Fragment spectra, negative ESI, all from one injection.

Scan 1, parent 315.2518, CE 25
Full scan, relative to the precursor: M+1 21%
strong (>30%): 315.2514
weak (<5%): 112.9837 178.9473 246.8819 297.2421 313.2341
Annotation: Ion formula C18H35O4-; adduct and structure open. This scan alone may not settle the call. Elutes at 0.5 min.

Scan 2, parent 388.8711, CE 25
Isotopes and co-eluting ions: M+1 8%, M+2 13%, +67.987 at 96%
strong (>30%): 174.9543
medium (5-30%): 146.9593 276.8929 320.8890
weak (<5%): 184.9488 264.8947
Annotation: Reads as inorganic or metal-containing ion. Confidence 0.80. Elutes at 0.5 min.

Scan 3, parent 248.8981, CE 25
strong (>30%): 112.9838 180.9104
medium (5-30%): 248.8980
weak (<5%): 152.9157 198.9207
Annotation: Reads as inorganic or metal-containing ion. Confidence 0.80. The spectrum may be mixed. Elutes at 0.5 min.

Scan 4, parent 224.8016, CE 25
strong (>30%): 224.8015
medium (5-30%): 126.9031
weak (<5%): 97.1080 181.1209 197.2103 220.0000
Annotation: Reads as inorganic or metal-containing ion. This scan alone may not settle the call. Confidence 0.78. Elutes at 0.4 min.

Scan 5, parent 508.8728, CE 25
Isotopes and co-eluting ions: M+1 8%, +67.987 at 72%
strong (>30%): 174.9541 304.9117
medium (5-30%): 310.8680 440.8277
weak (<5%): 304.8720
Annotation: Reads as inorganic or metal-containing ion. Confidence 0.80. Elutes at 0.5 min.

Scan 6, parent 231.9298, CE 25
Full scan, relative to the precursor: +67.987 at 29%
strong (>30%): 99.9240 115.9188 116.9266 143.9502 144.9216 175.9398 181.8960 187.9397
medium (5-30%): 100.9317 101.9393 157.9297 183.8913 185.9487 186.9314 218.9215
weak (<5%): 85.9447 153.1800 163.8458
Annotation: Reads as inorganic or metal-containing ion. Confidence 0.80. Elutes at 0.5 min.

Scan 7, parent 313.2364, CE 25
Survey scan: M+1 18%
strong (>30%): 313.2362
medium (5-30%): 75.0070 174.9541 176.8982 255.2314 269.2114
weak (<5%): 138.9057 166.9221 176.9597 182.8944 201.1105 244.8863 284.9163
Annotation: Best ion formula, uncertain: C18H33O4-. Elutes at 0.5 min.

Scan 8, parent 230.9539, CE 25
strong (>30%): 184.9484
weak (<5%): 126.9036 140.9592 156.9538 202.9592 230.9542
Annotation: Reads as inorganic or metal-containing ion. Confidence 0.80. Elutes at 0.5 min.

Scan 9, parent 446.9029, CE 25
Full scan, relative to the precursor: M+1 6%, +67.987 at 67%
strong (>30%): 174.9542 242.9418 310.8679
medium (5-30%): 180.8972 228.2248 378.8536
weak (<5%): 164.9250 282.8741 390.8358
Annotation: Reads as inorganic or metal-containing ion. Confidence 0.80. Elutes at 0.4 min.

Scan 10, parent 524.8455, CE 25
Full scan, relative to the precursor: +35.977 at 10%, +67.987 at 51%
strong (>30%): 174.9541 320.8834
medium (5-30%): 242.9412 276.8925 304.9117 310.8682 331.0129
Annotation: Reads as inorganic or metal-containing ion. Confidence 0.80. Elutes at 0.5 min.

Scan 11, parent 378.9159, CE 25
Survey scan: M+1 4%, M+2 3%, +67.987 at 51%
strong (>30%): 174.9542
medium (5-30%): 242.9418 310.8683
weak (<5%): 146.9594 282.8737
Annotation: Reads as inorganic or metal-containing ion. Confidence 0.80. Elutes at 0.5 min.

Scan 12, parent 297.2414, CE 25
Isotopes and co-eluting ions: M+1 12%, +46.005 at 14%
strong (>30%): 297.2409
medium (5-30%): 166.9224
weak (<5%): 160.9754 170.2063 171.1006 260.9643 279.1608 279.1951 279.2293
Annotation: Ion formula C18H33O3-; adduct and structure open. This scan alone may not settle the call. Elutes at 0.5 min.

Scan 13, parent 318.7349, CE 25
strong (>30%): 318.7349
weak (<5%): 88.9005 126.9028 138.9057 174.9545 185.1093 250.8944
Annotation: Reads as inorganic or metal-containing ion. Confidence 0.80. Elutes at 0.4 min.

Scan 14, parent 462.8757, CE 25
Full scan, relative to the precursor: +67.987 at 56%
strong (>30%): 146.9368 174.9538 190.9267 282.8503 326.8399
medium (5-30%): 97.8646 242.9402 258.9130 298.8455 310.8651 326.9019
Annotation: Reads as inorganic or metal-containing ion. Confidence 0.80. Elutes at 0.4 min.

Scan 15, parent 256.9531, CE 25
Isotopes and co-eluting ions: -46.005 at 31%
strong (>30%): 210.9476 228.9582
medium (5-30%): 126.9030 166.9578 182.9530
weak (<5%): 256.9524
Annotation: Reads as inorganic or metal-containing ion. Confidence 0.80. Elutes at 0.4 min.

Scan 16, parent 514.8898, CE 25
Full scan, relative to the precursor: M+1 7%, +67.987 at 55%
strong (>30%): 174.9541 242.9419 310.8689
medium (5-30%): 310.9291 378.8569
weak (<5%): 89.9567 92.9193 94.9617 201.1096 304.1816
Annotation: Reads as inorganic or metal-containing ion. Confidence 0.80. Elutes at 0.5 min.

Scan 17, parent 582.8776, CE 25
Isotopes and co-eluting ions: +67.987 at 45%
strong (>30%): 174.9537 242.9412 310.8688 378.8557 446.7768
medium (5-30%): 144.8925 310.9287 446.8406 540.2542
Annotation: Reads as inorganic or metal-containing ion. Confidence 0.80. Elutes at 0.4 min.

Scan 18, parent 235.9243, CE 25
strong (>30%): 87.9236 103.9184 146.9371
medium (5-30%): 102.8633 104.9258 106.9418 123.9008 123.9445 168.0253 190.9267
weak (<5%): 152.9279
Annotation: Reads as inorganic or metal-containing ion. Confidence 0.80. Elutes at 0.5 min.

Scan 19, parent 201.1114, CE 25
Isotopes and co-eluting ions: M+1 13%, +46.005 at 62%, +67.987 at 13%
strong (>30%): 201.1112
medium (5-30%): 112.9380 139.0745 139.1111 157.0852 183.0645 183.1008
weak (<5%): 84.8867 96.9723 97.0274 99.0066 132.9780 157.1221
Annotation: Best ion formula, uncertain: C10H17O4-. Confidence 0.69. Elutes at 0.4 min.
Fragment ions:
  139.0745 C8H11O2-
  139.1111 C9H15O-
  157.0852 C8H13O3-
  157.1221 C9H17O2-
  183.1008 C10H15O3-
  201.1112 precursor

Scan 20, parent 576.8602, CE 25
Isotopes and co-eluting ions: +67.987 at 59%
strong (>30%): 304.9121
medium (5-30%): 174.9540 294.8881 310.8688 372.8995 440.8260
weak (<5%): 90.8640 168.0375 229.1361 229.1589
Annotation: Reads as inorganic or metal-containing ion. Confidence 0.80. Elutes at 0.5 min.

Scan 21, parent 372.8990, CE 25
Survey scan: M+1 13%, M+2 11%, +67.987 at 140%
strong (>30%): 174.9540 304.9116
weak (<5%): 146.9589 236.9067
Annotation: Reads as inorganic or metal-containing ion. Confidence 0.80. Elutes at 0.5 min.

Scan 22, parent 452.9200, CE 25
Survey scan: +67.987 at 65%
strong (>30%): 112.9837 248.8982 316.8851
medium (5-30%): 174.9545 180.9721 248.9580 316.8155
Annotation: Reads as inorganic or metal-containing ion. Confidence 0.80. Elutes at 0.5 min.

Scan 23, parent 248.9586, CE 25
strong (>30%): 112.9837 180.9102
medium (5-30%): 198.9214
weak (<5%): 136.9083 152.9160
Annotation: Reads as inorganic or metal-containing ion. Confidence 0.80. The spectrum may be mixed. Elutes at 0.5 min.

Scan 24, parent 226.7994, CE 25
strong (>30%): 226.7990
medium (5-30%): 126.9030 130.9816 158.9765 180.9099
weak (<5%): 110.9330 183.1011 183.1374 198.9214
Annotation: Reads as inorganic or metal-containing ion. Confidence 0.80. Elutes at 0.5 min.

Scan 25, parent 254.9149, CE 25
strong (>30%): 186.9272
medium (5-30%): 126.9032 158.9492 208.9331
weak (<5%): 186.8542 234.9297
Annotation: Reads as inorganic or metal-containing ion. Confidence 0.80. The spectrum may be mixed. Elutes at 0.4 min.

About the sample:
Source: Mus musculus
MS platform: Thermo Q Exactive Plus Orbitrap
Method: negative mode, reversed phase C18
Material: liver
Genotype: LBP overexpression knock-in (LBP KI/KI)
Treatment: high-fat diet
Time: 16 weeks
Sample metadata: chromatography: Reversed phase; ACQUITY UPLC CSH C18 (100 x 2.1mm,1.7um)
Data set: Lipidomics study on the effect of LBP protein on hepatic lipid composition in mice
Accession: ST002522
